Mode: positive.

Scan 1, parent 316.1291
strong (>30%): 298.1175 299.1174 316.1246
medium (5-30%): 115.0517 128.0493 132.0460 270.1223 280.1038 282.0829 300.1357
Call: Likely formula C16H17N3O4 ([M+H]+, ion C16H18N3O4+). (p = 0.89). Observed at 397 s.
Peak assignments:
  128.0493: C9H6N+
  270.1223: C15H16N3O2+ (CH2O2 lost)
  280.1038: C16H14N3O2+ (2 H2O lost)
  282.0829: C15H12N3O3+ (CH6O lost)
  298.1175: C16H16N3O3+ (H2O lost)
  316.1246: C16H18N3O4+ precursor

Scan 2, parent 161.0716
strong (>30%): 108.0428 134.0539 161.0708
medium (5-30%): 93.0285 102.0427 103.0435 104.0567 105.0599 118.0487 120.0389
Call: Not annotated. Observed at 463 s.

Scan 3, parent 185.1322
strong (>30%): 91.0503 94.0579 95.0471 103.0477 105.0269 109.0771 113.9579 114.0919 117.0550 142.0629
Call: Unassigned. Observed at 407 s.

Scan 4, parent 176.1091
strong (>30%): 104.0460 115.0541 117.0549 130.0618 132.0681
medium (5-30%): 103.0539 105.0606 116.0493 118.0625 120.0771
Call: Unassigned. Observed at 455 s.

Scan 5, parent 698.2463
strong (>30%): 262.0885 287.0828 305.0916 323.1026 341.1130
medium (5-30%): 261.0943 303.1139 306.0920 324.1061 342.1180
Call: Tentative formulas, best first: C28H44NO19+ (100% of fragment height); C35H40NO14+ (100% of fragment height). Observed at 447 s.

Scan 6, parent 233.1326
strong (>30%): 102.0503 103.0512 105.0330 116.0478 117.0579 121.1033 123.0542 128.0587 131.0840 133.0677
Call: Tentative formulas, best first: C10H21N2O2S+ (82% of fragment height). Observed at 470 s.

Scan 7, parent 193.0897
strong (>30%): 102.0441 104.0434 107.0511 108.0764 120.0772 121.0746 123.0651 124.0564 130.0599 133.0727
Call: Not annotated. Observed at 412 s.

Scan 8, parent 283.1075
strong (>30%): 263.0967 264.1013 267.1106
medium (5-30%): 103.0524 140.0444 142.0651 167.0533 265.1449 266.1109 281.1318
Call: Low-mass fragments fit 142.0651 C10H8N+. Observed at 440 s.

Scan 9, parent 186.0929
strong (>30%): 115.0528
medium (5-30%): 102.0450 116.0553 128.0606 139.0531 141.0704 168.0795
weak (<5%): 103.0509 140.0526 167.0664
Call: Tentative composition C12H12NO+. (p = 0.79). Observed at 418 s.
Peak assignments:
  115.0528: C9H7+ (C3H5NO lost)
  139.0531: C11H7+ (CH5NO lost)
  141.0704: C11H9+ (CH3NO lost)
  168.0795: C12H10N+ (H2O lost)

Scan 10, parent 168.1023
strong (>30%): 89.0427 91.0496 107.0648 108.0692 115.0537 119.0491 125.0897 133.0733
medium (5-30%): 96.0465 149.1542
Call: Likely formula C9H13NO2 ([M+H]+, ion C9H14NO2+). Some main peaks are unassigned, so the spectrum may be mixed. Observed at 414 s.

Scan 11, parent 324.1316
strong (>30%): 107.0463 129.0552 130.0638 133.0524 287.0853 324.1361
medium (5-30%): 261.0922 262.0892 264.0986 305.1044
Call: Tentative formulas, best first: C18H18N3O3+ (71% of fragment height). Observed at 446 s.

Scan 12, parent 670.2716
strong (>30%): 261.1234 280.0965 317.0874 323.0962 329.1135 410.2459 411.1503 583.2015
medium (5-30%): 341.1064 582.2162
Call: Tentative formulas, best first: C31H44NO15+ (100% of fragment height). Observed at 438 s.

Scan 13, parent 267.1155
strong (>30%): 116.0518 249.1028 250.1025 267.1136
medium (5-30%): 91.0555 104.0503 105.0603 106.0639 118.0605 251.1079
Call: Neutral losses: H2O to 249.1028, C6H10O5 to 105.0603. Observed at 441 s.

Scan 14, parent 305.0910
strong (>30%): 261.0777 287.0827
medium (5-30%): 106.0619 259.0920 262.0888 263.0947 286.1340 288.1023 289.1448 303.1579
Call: Tentative composition C16H14N2NaO3+. This ion alone may not settle the call. Observed at 443 s.

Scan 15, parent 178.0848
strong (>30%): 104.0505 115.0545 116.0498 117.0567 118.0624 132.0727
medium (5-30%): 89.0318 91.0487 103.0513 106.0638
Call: Likely formula C10H11NO2 ([M+H]+, ion C10H12NO2+). (p = 0.89). Observed at 458 s.
Peak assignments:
  104.0505: C7H6N+ (C3H6O2 lost)
  106.0638: C7H8N+ (C3H4O2 lost)
  115.0545: C9H7+ (CH5NO2 lost)
  116.0498: C8H6N+ (C2H6O2 lost)

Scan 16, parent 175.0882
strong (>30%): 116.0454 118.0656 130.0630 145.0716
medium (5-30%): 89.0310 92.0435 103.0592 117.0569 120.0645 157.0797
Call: No confident match or formula. Observed at 433 s.

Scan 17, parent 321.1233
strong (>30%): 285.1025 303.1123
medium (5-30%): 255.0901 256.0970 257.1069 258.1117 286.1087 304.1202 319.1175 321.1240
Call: Likely formula C19H16N2O3 ([M+H]+, ion C19H17N2O3+). (p = 0.74). Observed at 411 s.
Peak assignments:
  255.0901: C18H11N2+ (CH6O3 lost)
  256.0970: C15H14NO3+ (C4H3N lost)
  257.1069: C18H13N2+ (CH2O2 + H2O lost)
  285.1025: C19H13N2O+ (2 H2O lost)
  303.1123: C19H15N2O2+ (H2O lost)

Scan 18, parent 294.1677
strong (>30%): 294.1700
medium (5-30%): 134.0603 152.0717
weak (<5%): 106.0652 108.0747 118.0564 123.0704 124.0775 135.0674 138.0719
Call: Low-mass fragments fit 106.0652 C7H8N+. Observed at 459 s.

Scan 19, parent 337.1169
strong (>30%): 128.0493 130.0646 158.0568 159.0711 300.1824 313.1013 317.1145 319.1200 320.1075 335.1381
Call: Low-mass fragments fit 128.0493 C9H6N+. Observed at 470 s.

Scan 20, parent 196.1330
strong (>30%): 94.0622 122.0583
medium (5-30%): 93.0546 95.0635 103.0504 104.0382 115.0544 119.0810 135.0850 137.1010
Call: Composition C11H18NO2+; not identified further. Some main peaks are unassigned, so the spectrum may be mixed. Observed at 424 s.

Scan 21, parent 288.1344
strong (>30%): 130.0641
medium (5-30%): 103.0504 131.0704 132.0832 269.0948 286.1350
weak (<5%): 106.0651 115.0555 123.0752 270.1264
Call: Tentative composition C15H18N3O3+. (p = 0.60). Observed at 404 s.
Peak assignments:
  103.0504: C3H7N2O2+
  130.0641: C9H8N+

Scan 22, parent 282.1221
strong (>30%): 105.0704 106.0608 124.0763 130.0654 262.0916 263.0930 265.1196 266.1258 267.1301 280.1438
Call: Tentative composition C16H16N3O2+. This ion alone may not settle the call. Observed at 450 s.

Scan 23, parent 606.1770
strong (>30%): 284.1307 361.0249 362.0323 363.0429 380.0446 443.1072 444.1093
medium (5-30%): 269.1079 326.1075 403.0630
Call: Tentative formulas, best first: C21H37NO17P+ (100% of fragment height). Observed at 395 s.

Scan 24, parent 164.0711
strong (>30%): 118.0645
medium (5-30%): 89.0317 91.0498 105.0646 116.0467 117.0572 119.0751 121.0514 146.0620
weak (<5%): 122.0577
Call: Neutral losses: CH2O2 to 118.0645. Tentative formulas, best first: C9H10NO2+ (32% of fragment height). If right, neutral C9H9NO2, [M+H]+. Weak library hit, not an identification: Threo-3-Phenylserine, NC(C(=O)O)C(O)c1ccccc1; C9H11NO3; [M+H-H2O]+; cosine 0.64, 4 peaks. Observed at 392 s.

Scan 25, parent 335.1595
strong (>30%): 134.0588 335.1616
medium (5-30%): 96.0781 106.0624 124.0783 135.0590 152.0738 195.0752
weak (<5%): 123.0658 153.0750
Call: Likely formula C17H22N2O5 ([M+H]+, ion C17H23N2O5+). (p = 0.70). Observed at 418 s.
Peak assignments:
  123.0658: C4H11O4+
  134.0588: C8H8NO+
  195.0752: C9H11N2O3+
  335.1616: C17H23N2O5+ precursor

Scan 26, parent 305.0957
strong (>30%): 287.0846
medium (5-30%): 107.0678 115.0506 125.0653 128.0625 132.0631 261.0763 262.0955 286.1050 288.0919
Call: Neutral losses: H2O to 287.0846. Low-mass fragments fit 132.0631 C5H10NO3+. Observed at 442 s.

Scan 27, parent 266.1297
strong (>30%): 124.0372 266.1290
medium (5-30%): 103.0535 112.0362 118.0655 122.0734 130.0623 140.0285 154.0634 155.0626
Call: Tentative composition C16H16N3O+. Observed at 464 s.

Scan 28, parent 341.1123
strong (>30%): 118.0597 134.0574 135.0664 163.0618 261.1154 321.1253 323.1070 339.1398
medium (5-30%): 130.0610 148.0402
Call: Not annotated. Observed at 410 s.

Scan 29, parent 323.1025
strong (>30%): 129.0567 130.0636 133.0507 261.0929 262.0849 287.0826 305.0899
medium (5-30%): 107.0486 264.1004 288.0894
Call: Neutral losses: H2O to 305.0899. Observed at 444 s.

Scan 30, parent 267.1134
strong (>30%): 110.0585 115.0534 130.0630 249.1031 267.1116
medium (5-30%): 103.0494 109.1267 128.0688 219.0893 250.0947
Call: Tentative composition C16H15N2O2+. (p = 0.63). Observed at 392 s.
Ranked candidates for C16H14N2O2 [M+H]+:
  O=C(NN=CC=Cc1ccccc1)c1ccccc1O, p=0.20
  O=C(NN=CC=Cc1ccccc1)c1ccc(O)cc1, p=0.03
  something else, p=0.77
Peak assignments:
  103.0494: C3H7N2O2+
  110.0585: C6H8NO+
  115.0534: C9H7+
  128.0688: C6H10NO2+
  130.0630: C9H8N+
  219.0893: C15H11N2+ (CH4O2 lost)
  249.1031: C16H13N2O+ (H2O lost)
  267.1116: C16H15N2O2+ precursor

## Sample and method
Source: Bacillus tequilensis
MS platform: micrOTOF-Q II
Preparation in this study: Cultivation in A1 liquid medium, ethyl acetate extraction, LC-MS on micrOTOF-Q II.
This injection: material: bacterial culture extract; strain: BRB-191; extract: ethyl acetate; method: micrOTOF-Q II; medium: A1 liquid medium
Project: Marine Bacteria from Sao / Brazil
